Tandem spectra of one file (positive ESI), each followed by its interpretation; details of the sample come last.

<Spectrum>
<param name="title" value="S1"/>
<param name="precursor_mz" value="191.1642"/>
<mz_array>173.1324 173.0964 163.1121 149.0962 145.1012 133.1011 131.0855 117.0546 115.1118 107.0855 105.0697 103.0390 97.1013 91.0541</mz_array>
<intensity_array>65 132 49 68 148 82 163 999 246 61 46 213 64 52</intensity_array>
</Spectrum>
Tentative composition C10H23O3+. This scan alone may not settle the call. Much of the strong signal is not assigned to this ion. RT 426 s.

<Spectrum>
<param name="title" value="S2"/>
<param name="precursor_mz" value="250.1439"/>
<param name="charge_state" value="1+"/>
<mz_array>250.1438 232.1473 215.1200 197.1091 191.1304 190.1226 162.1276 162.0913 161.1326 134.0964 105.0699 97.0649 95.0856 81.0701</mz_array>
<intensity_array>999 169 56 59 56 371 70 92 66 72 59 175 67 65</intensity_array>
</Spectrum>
Precursor loses C2H4O2 to 190.1226. Small ions: 162.1276 C11H16N+, 161.1326 C12H17+, 134.0964 C9H12N+, 105.0699 C8H9+, 97.0649 C6H9O+, 95.0856 C7H11+, 81.0701 C6H9+. RT 426 s.

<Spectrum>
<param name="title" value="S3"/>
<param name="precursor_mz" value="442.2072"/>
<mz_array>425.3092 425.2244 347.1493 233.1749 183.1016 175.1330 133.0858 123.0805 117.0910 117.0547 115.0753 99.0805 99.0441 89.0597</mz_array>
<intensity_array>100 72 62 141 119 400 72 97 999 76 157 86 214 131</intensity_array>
<assignment>"" "" "C19H23O6+ (loss of C2H9NO3)" "C12H25O4+" "C10H15O3+" "C9H19O3+" "C6H13O3+" "C8H11O+" "C6H13O2+" "C5H9O3+" "C6H11O2+" "C6H11O+" "C5H7O2+" "C4H9O2+"</assignment>
</Spectrum>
Tentative composition C21H32NO9+. Confidence 0.77. RT 429 s.

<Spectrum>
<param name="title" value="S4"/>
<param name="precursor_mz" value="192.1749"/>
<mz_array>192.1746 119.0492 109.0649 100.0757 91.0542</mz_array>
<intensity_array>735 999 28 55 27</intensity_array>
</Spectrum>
Tentative composition C13H22N+. RT 434 s.

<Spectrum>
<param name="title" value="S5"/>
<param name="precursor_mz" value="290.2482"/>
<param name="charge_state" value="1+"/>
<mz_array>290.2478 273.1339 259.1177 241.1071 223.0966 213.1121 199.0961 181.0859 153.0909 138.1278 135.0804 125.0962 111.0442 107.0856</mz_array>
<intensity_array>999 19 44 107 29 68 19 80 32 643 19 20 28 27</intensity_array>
<assignment>"C19H32NO+ (precursor)" "" "" "" "" "" "" "" "" "C9H16N+" "" "" "" "C8H11+"</assignment>
</Spectrum>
Tentative composition C19H32NO+. This ion alone may not settle the call. Confidence 0.72. RT 435 s.

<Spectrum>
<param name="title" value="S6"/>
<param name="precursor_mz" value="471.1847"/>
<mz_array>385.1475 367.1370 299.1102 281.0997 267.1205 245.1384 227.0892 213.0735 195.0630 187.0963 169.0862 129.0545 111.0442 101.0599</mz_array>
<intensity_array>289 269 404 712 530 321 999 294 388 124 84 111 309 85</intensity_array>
<assignment>"C16H26NaO9+ (loss of C4H6O2)" "C16H24NaO8+" "C12H20NaO7+" "C12H18NaO6+" "C12H20NaO5+" "C12H21O5+" "C9H16NaO5+" "C8H14NaO5+" "C8H12NaO4+" "C9H15O4+" "C9H13O3+" "C6H9O3+" "C6H7O2+" "C5H9O2+"</assignment>
</Spectrum>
[M+Na]+ of C20H32O11; best candidate, uncertain: CC(O)CC(=O)OC(C)CC(=O)OC(C)CC(=O)OC(C)CC(=O)OC(C)CC(=O)O. This scan alone may not settle the call. Confidence 0.65. RT 435 s.
Chance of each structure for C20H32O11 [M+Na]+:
CC(O)CC(=O)OC(C)CC(=O)OC(C)CC(=O)OC(C)CC(=O)OC(C)CC(=O)O (65%)
none of these (35%)

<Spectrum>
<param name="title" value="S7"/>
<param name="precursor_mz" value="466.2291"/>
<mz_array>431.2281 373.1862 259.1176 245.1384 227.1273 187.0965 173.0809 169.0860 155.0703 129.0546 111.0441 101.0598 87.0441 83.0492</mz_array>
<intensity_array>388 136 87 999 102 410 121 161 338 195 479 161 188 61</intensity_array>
<assignment>"" "C18H29O8+ (loss of C2H7NO3)" "C12H19O6+" "C12H21O5+" "C12H19O4+" "C9H15O4+" "C8H13O4+" "C9H13O3+" "C8H11O3+" "C6H9O3+" "C6H7O2+" "C5H9O2+" "C4H7O2+" "C5H7O+"</assignment>
</Spectrum>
Tentative composition C20H36NO11+. Confidence 0.68. RT 436 s.
Chance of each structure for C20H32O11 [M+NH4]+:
CC(O)CC(=O)OC(C)CC(=O)OC(C)CC(=O)OC(C)CC(=O)OC(C)CC(=O)O (36%)
none of these (64%)

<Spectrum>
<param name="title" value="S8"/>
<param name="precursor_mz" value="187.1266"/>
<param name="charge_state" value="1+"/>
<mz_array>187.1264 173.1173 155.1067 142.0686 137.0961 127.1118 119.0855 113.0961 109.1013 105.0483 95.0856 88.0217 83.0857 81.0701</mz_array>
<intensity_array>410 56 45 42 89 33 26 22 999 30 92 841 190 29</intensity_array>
<assignment>"C9H19N2S+ (precursor)" "" "" "C7H12NS+ (loss of C2H7N)" "" "" "" "" "C8H13+ (loss of CH6N2S)" "" "C7H11+ (loss of C2H8N2S)" "C3H6NS+ (loss of C6H13N)" "C6H11+" ""</assignment>
</Spectrum>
Likely formula C9H18N2S ([M+H]+, ion C9H19N2S+). Confidence 0.78. RT 439 s.
Chance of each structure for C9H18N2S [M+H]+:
3-cyclohexyl-1,1-dimethylthiourea, CN(C)C(=S)NC1CCCCC1 (38%)
none of these (62%)

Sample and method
Source given for the study: environmental samples
MS platform: Q Exactive
Preparation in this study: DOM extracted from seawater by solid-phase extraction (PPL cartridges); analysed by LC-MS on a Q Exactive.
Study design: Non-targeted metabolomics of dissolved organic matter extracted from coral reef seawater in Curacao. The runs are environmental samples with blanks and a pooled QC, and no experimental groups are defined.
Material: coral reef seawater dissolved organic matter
Extract: solid-phase extraction (PPL)
Method: Q Exactive LC-MS
Setting: coral reef
Title: DOM - Curacao Coral Reef
Tags: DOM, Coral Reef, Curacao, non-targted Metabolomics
